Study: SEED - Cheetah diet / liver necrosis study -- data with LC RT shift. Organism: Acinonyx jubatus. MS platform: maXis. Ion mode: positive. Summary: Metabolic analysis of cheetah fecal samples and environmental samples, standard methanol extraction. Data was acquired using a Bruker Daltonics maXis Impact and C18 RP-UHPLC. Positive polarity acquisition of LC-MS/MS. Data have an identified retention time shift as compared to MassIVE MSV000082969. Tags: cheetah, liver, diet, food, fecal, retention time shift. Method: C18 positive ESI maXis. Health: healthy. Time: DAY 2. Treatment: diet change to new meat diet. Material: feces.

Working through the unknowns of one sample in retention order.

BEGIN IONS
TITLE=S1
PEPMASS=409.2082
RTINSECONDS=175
86.0962 59 C5H12N+
87.0552 10 C3H7N2O+
98.0229 8 C4H4NO2+
113.1058 7
136.0752 33 C8H10NO+
138.0915 21 C8H12NO+
141.1019 51 C7H13N2O+
155.1175 77 C8H15N2O+
165.0543 22 C9H9O3+
166.0856 10 C9H12NO2+
182.0813 23 C9H12NO3+
183.1129 57 C9H15N2O2+
200.1390 100 C9H18N3O2+
201.1403 12
END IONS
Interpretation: Tentatively Asn-Leu-Tyr, CC(C)CC(NC(=O)C(N)CC(N)=O)C(=O)NC(Cc1ccc(O)cc1)C(=O)O or a related isomer (C19H28N4O6, [M+H]+). (p = 0.52).
Structure candidates for C19H28N4O6 [M+H]+, most likely first: Asn-Leu-Tyr, CC(C)CC(NC(=O)C(N)CC(N)=O)C(=O)NC(Cc1ccc(O)cc1)C(=O)O: 0.42; Asn-Ile-Tyr, CCC(C)C(NC(=O)C(N)CC(N)=O)C(=O)NC(Cc1ccc(O)cc1)C(=O)O: 0.10; other: 0.48

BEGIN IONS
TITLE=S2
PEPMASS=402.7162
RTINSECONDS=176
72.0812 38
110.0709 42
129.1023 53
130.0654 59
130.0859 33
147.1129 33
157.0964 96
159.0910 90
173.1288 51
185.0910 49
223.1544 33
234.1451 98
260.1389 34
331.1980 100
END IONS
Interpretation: By mass alone: 159.0910 C10H11N2+, 130.0859 C6H12NO2+, 129.1023 C6H13N2O+, 110.0709 C5H8N3+, 72.0812 C4H10N+.

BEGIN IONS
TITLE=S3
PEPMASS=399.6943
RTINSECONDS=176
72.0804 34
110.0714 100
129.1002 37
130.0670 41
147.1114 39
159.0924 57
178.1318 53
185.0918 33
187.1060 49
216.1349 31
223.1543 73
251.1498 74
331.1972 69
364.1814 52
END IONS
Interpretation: By mass alone: 72.0804 C4H10N+.

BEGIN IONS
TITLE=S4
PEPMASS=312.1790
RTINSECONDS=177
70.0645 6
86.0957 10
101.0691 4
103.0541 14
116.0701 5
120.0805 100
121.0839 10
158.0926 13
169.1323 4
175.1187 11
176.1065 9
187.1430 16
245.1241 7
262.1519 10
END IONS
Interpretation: By mass alone: 120.0805 C8H10N+, 116.0701 C5H10NO2+, 103.0541 C8H7+, 86.0957 C5H12N+, 70.0645 C4H8N+. Candidate ion formulas, none certain: C16H26NO5+ (score 0.24, explains 55%).

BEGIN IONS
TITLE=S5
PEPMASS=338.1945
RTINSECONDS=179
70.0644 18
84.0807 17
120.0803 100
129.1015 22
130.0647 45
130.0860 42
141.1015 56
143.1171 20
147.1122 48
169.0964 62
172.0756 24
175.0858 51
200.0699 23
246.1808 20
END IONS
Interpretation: Best ion formula, uncertain: C16H29NNaO5+. This ion alone may not settle the call.

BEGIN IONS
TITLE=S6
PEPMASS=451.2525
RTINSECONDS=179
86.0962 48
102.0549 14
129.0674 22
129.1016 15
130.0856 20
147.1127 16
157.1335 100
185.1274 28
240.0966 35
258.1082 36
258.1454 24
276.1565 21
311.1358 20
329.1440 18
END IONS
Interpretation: By mass alone: 157.1335 C8H17N2O+, 129.1016 C6H13N2O+, 102.0549 C4H8NO2+, 86.0962 C5H12N+.

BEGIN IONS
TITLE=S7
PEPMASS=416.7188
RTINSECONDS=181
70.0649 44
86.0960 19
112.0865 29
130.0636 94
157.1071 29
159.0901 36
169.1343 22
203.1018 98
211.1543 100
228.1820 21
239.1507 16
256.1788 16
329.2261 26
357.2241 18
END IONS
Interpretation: By mass alone: 157.1071 C6H13N4O+, 112.0865 C5H10N3+, 86.0960 C5H12N+, 70.0649 C4H8N+.

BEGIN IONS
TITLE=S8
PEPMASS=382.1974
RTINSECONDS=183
86.0954 5 C5H12N+
87.0562 3
91.0536 3
119.0481 4
120.0794 3
121.0669 3
135.0676 7
136.0752 100 C8H10NO+
137.0789 9
160.0751 20 C10H10NO+
178.0854 35 C10H12NO2+
179.0885 4
223.1073 94 C11H15N2O3+
224.1095 9
END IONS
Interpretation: Tentatively Ser-Tyr-Ile, CCC(C)C(NC(=O)C(Cc1ccc(O)cc1)NC(=O)C(N)CO)C(=O)O or a related isomer (C18H27N3O6, [M+H]+). Class: Polypeptides. (p = 0.51).
Structure candidates for C18H27N3O6 [M+H]+, most likely first: Ser-Tyr-Ile, CCC(C)C(NC(=O)C(Cc1ccc(O)cc1)NC(=O)C(N)CO)C(=O)O: 0.17; Ser-Tyr-Leu, CC(C)CC(NC(=O)C(Cc1ccc(O)cc1)NC(=O)C(N)CO)C(=O)O: 0.13; other: 0.70

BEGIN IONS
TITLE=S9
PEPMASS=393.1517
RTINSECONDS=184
204.0892 7
216.0879 100 C10H10N5O+
217.0906 12
218.1024 4
230.1034 12 C11H12N5O+
240.0880 50 C12H10N5O+
241.0908 8
246.0982 10 C11H12N5O2+
258.0983 4 C12H12N5O2+
268.0811 5
272.1134 6 C13H14N5O2+
300.1089 50 C14H14N5O3+
301.1128 9
393.1534 3 precursor
END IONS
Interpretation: [M+H]+ of C16H20N6O6; best candidate, uncertain: COC(=O)NC(C(=O)OC)C(O)Cc1c(C)nc2n(C)c3nc[nH]c3c(=O)n12. (p = 0.65).
Structure candidates for C16H20N6O6 [M+H]+, most likely first: COC(=O)NC(C(=O)OC)C(O)Cc1c(C)nc2n(C)c3nc[nH]c3c(=O)n12: 0.65; COC(=O)NC(CC(O)c1c(C)nc2n(C)c3nc[nH]c3c(=O)n12)C(=O)OC (in silico): 0.03; other: 0.32

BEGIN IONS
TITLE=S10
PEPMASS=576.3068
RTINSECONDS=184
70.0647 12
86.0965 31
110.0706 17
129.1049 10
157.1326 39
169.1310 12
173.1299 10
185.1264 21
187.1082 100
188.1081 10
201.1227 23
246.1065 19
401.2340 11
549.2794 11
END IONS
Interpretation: Best ion formula, uncertain: C24H43N6O10+. The selected precursor is its M+1 isotope peak. (p = 0.54)

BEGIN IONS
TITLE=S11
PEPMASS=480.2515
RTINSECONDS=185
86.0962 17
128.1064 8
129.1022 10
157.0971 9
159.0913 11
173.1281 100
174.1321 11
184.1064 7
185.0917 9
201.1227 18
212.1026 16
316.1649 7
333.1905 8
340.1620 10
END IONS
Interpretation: By mass alone: 173.1281 C8H17N2O2+, 159.0913 C10H11N2+, 129.1022 C6H13N2O+, 128.1064 C7H14NO+, 86.0962 C5H12N+.

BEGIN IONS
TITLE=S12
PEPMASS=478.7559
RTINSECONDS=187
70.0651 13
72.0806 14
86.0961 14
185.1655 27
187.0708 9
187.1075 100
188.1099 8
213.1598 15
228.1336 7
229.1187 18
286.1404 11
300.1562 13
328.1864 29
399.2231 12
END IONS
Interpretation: By mass alone: 86.0961 C5H12N+, 72.0806 C4H10N+, 70.0651 C4H8N+.

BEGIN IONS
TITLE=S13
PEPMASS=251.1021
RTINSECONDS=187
88.0389 3
92.0488 3
94.0637 11
99.0064 5 C4H3O3+
104.0487 4
118.0650 8 C8H8N+
120.0440 21 C7H6NO+ (*C(=O)c1ccccc1N)
132.0443 14 C8H6NO+
136.0761 4
146.0594 100 C9H8NO+
147.0645 7
150.0555 6
174.0546 22 C10H8NO2+
192.0663 4
END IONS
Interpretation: Likely 2-acetamido-4-(2-aminophenyl)-4-oxobutanoic acid, CC(=O)NC(CC(=O)c1ccccc1N)C(=O)O (C12H14N2O4, [M+H]+). Class: Organooxygen compounds. (p = 0.84).
Structure candidates for C12H14N2O4 [M+H]+, most likely first: 2-acetamido-4-(2-aminophenyl)-4-oxobutanoic acid, CC(=O)NC(CC(=O)c1ccccc1N)C(=O)O: 0.84; other: 0.16

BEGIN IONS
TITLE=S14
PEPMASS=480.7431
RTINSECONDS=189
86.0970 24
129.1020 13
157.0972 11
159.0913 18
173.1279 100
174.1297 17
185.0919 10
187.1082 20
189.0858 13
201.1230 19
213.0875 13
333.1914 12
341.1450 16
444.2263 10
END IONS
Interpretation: By mass alone: 173.1279 C8H17N2O2+, 159.0913 C10H11N2+, 129.1020 C6H13N2O+.

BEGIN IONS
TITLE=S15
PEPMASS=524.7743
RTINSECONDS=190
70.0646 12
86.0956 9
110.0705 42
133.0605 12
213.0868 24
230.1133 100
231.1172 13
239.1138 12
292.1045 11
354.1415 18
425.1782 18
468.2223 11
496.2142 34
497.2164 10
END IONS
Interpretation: By mass alone: 110.0705 C5H8N3+, 86.0956 C5H12N+, 70.0646 C4H8N+.

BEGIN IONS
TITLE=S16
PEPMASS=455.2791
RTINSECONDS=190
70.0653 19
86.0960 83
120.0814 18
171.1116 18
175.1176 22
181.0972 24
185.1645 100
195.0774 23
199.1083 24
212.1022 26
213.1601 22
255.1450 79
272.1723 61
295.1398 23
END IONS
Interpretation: By mass alone: 86.0960 C5H12N+, 70.0653 C4H8N+.

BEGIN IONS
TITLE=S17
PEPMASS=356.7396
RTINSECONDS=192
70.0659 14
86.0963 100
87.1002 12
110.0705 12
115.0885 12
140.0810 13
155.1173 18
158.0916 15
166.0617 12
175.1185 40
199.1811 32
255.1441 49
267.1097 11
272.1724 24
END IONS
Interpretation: By mass alone: 155.1173 C8H15N2O+, 140.0810 C6H10N3O+, 110.0705 C5H8N3+, 86.0963 C5H12N+.

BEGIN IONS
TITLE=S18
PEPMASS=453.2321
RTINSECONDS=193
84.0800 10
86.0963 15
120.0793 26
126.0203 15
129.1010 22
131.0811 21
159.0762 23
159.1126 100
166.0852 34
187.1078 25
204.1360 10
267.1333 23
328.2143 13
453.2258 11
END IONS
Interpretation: By mass alone: 159.0762 C6H11N2O3+, 131.0811 C5H11N2O2+, 86.0963 C5H12N+, 84.0800 C5H10N+.

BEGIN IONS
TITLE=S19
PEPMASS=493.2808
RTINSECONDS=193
86.0968 12 C5H12N+
119.0487 14 C8H7O+
120.0577 9
129.1380 8 C7H17N2+
155.1165 27 C8H15N2O+
214.1908 11 C11H24N3O+
229.2030 27
251.0701 31 C16H11O3+
265.0857 82 C17H13O3+
266.0892 15
322.1440 9 C20H20NO3+
419.1928 8
464.2578 12
493.2808 100 precursor
END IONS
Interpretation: Tentatively O=C1CC2NCCCNCCCCN(CCCN1)C(=O)C1c3c(cccc32)OC1c1ccc(O)cc1 or a related isomer (C28H36N4O4, [M+H]+). (p = 0.51).
Structure candidates for C28H36N4O4 [M+H]+, most likely first: O=C1C2c3cc(ccc3OC2c2ccc(O)cc2)C2CC(O)=NCCCN1CCCCNCCCN2: 0.27; O=C1CC2NCCCNCCCCN(CCCN1)C(=O)C=Cc1ccc(O)c(c1)Oc1ccc2cc1: 0.15; O=C1CC2NCCCNCCCCN(CCCN1)C(=O)C1c3c(cccc32)OC1c1ccc(O)cc1: 0.14; other: 0.44

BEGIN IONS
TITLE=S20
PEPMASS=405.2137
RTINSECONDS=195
72.0805 11 C4H10N+
86.0967 8 C5H12N+
128.1087 14
130.0653 10 C9H8N+
136.0752 6 C8H10NO+
146.0578 10 C7H6N4+•
159.0902 14 C10H11N2+
173.1274 23 C8H17N2O2+
188.0703 100 C11H10NO2+
189.0728 10
201.1264 5 C14H17O+
205.0983 29
245.0921 6 C13H13N2O3+
306.1439 12 C15H20N3O4+
END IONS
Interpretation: [M+H]+ of C20H28N4O5; probably CC(C)C(N)C(=O)NC(C(=O)NC(Cc1c[nH]c2ccccc12)C(=O)O)C(C)O or a near isomer. (p = 0.72).
Structure candidates for C20H28N4O5 [M+H]+, most likely first: CC(C)C(N)C(=O)NC(C(=O)NC(Cc1c[nH]c2ccccc12)C(=O)O)C(C)O: 0.72; other: 0.28

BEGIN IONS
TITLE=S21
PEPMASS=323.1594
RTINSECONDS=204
96.0808 2
124.0755 21 C7H10NO+
125.0788 2
126.0210 2
136.0754 43 C8H10NO+
137.0781 3
151.1133 2
164.0701 100 C9H10NO2+
165.0738 8
179.1065 1
182.0807 11 C9H12NO3+
204.0117 1
END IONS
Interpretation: Best ion formula, uncertain: C16H23N2O5+. (p = 0.51)

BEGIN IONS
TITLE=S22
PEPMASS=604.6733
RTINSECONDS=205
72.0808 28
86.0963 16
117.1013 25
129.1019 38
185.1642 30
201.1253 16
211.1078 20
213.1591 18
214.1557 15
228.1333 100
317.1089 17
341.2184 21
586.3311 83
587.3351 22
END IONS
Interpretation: By mass alone: 129.1019 C6H13N2O+, 117.1013 C5H13N2O+, 86.0963 C5H12N+, 72.0808 C4H10N+.

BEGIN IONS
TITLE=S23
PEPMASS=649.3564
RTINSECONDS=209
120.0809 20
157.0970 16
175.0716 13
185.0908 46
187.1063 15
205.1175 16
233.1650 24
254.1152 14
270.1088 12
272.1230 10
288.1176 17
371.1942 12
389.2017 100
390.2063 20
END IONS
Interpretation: By mass alone: 120.0809 C8H10N+.

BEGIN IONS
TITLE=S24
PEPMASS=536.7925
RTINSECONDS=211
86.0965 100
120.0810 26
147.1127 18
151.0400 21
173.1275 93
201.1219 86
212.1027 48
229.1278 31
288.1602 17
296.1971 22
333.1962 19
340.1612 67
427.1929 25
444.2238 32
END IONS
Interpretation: By mass alone: 120.0810 C8H10N+, 86.0965 C5H12N+.

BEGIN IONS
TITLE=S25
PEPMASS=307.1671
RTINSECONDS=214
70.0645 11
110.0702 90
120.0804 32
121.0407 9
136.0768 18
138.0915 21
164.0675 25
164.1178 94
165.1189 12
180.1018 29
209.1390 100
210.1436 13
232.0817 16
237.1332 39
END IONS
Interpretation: By mass alone: 138.0915 C8H12NO+, 120.0804 C8H10N+, 110.0702 C5H8N3+, 70.0645 C4H8N+.

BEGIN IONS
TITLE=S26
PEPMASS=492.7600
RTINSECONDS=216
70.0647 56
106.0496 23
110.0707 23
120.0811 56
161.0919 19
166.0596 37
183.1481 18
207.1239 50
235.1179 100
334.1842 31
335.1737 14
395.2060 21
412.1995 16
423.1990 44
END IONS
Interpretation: By mass alone: 110.0707 C5H8N3+, 106.0496 C3H8NO3+, 70.0647 C4H8N+.

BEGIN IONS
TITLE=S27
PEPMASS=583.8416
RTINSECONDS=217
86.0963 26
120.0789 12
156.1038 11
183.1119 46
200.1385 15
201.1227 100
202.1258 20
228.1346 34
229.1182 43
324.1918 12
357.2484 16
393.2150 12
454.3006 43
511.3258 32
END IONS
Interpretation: By mass alone: 86.0963 C5H12N+.

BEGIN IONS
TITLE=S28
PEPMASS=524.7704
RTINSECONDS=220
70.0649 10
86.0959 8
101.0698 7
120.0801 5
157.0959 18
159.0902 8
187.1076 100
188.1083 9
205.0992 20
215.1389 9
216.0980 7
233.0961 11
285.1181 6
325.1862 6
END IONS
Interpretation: By mass alone: 120.0801 C8H10N+, 101.0698 C4H9N2O+, 86.0959 C5H12N+, 70.0649 C4H8N+.

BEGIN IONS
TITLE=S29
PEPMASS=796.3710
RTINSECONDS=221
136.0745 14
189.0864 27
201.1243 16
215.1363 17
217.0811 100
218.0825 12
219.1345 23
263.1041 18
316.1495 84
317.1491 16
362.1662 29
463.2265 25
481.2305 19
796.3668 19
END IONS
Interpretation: Not annotated.
